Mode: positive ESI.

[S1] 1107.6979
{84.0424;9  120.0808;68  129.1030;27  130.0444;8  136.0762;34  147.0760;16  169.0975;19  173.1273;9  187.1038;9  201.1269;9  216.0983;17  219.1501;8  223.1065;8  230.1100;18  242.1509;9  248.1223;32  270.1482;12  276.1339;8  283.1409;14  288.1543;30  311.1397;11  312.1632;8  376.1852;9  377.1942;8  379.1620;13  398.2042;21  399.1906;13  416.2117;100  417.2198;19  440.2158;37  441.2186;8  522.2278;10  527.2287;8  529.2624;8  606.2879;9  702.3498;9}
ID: Fragments with one fitting formula: 147.0760 C5H11N2O3+, 120.0808 C8H10N+. Eluted at 5.6 min.

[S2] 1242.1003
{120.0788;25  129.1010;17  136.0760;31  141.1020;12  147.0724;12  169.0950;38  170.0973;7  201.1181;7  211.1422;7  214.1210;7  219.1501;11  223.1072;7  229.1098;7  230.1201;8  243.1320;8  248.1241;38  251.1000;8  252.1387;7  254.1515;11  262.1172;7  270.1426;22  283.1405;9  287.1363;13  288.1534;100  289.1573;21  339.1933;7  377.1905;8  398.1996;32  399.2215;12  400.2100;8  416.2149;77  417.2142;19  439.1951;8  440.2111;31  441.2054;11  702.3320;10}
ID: Fragments with one fitting formula: 141.1020 C7H13N2O+, 136.0760 C8H10NO+. Eluted at 5.9 min.

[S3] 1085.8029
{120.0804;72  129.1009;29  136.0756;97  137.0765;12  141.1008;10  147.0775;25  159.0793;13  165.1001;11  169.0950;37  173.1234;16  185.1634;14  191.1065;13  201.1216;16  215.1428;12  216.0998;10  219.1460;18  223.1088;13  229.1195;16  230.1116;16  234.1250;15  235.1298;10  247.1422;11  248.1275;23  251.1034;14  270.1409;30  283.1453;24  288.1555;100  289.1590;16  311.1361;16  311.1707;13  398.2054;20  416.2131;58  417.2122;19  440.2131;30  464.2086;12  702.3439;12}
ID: Fragments with one fitting formula: 136.0756 C8H10NO+, 120.0804 C8H10N+. Eluted at 6.1 min.

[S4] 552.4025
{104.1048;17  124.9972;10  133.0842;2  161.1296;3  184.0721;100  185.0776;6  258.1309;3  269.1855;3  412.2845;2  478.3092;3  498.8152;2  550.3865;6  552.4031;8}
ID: C28H59NO7P+; most likely C28H58NO7P as [M+H]+. No structure assigned. Class: Glycerophospholipids. A better scan would help confirm this. Eluted at 7.4 min.

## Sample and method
Sample origin: Homo sapiens
Mass spectrometer: maXis
Material: plasma
Dataset: S aureus infection biomarkers
